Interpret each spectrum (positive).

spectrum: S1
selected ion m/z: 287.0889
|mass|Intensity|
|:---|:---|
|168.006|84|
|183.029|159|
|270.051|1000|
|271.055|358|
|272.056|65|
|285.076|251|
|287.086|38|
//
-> C16H15O5+; most likely C16H14O5 as [M+H]+. No structure assigned. Eluted at 12.0 min.

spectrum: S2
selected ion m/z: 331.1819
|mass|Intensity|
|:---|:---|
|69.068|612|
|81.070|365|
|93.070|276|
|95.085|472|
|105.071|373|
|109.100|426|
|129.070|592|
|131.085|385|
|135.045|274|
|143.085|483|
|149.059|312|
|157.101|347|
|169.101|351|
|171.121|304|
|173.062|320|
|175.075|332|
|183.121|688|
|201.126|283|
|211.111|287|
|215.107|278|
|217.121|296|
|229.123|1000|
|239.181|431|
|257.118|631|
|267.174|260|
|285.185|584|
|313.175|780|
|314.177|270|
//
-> Reads as calcium adduct ion (CaC18H29NO2+). Estimated probability 0.50. Eluted at 9.0 min.

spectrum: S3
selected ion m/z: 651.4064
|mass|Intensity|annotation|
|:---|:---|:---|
|109.100|158|C8H13+|
|121.101|130|C9H13+|
|123.118|103|C9H15+|
|137.136|103||
|143.086|335|C11H11+|
|145.103|104|C11H13+|
|159.116|128|C12H15+|
|173.131|235|C13H17+|
|175.074|121|C11H11O2+|
|189.089|305|C12H13O2+|
|197.128|118||
|199.147|174|C15H19+|
|203.098|112||
|245.218|152||
|253.188|170||
|255.209|542|C19H27+|
|256.211|121||
|271.207|361|C19H27O+|
|273.220|248|C19H29O+|
|283.201|209||
|289.218|359|C19H29O2+|
|299.198|394|C20H27O2+|
|301.216|1000|C20H29O2+|
|302.213|158||
|315.193|203|C20H27O3+|
|317.210|633|C20H29O3+|
|319.227|242|C20H31O3+|
|335.221|167|C20H31O4+|
//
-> Ion formula probably C36H59O10+. This spectrum alone may not be enough to confirm it. Estimated probability 0.54. Eluted at 16.1 min.

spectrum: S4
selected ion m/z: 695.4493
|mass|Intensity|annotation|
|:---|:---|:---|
|109.101|95|C8H13+|
|127.109|84||
|145.099|257||
|161.098|102||
|173.129|122||
|253.196|178|C19H25+|
|255.212|425|C19H27+|
|256.212|107||
|271.202|240|C17H28NaO+|
|272.207|182||
|281.185|110|C18H26NaO+|
|283.199|369||
|283.240|131||
|289.210|103||
|299.203|507|C20H27O2+|
|300.203|127||
|301.223|118||
|317.219|211||
|318.212|145||
|343.217|146||
|617.403|86||
|617.443|97||
|631.446|105||
|659.421|152||
|677.442|1000|C40H62NaO7+ (H2O lost)|
|678.455|451||
|679.433|138||
|679.510|90||
//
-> Ion formula probably C40H64NaO8+. Estimated probability 0.53. Eluted at 16.4 min.

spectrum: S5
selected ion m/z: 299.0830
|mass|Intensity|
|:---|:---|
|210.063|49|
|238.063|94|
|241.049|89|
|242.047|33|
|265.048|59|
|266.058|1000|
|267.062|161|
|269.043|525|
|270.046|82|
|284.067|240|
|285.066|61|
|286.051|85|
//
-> Likely metal adduct ion. Estimated probability 0.67. Eluted at 10.1 min.

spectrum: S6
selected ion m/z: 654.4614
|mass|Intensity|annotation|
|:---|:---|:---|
|131.085|55|C10H11+|
|143.086|84|C11H11+|
|163.153|53||
|185.132|70|C14H17+|
|189.095|104||
|199.143|52||
|203.105|69|C13H15O2+|
|233.151|54|C15H21O2+|
|245.151|95|C16H21O2+|
|253.206|57||
|255.211|281|C19H27+|
|256.213|70||
|271.207|109|C19H27O+|
|273.215|155||
|283.202|124||
|284.199|70|C19H26NO+|
|289.213|191|C19H29O2+|
|299.203|145|C20H27O2+|
|301.215|1000|C20H29O2+|
|302.219|173||
|317.214|210||
|318.215|67||
|319.225|486|C20H31O3+|
|320.236|89|C23H30N+|
|335.221|106|C20H31O4+|
|336.252|139|C20H34NO3+|
|337.255|55||
|635.426|87||
//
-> Ion formula probably C36H64NO9+. Estimated probability 0.53. Eluted at 15.0 min.

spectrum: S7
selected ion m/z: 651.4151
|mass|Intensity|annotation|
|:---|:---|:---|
|95.085|60|C7H11+|
|109.101|100|C8H13+|
|163.072|69||
|175.074|156|C11H11O2+|
|189.089|119|C12H13O2+|
|205.120|104|C13H17O2+|
|231.135|150|C15H19O2+|
|241.127|107|C9H21O7+|
|241.197|118|C18H25+|
|245.224|70|C18H29+|
|247.133|71|C15H19O3+|
|255.210|209|C19H27+|
|259.131|113|C16H19O3+|
|269.188|234|C19H25O+|
|273.219|346|C19H29O+|
|274.225|77||
|277.143|70|C16H21O4+|
|287.199|1000|C19H27O2+|
|288.203|194||
|297.184|644|C20H25O2+|
|298.187|108||
|301.215|556|C20H29O2+|
|302.219|96||
|315.195|980|C20H27O3+|
|316.198|219||
|319.226|205|C20H31O3+|
|333.205|487|C20H29O4+|
|334.208|118||
//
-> Ion formula probably C36H59O10+. This spectrum alone may not be enough to confirm it. Estimated probability 0.56. Eluted at 13.2 min.

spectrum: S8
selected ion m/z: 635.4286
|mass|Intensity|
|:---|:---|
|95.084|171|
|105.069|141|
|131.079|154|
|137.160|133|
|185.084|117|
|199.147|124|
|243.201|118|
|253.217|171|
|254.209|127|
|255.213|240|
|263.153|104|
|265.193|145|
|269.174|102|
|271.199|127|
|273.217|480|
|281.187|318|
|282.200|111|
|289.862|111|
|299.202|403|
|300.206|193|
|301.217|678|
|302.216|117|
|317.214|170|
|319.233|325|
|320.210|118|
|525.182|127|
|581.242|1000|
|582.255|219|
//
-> Ion formula probably C40H59O6+. Some main peaks are unassigned, so the spectrum may be mixed. Eluted at 20.9 min.

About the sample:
Organism: Eremophila crenulata
Instrument: micrOTOF-Q II
Study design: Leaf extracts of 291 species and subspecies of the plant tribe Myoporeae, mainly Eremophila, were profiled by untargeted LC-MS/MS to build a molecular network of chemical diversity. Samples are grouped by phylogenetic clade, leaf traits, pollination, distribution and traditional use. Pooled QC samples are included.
Setting: eremean
Phylogenetic clade: h11
Material: leaf extract
Data set: Plant tribe Myoporeae: 291 species and subspecies
Keywords: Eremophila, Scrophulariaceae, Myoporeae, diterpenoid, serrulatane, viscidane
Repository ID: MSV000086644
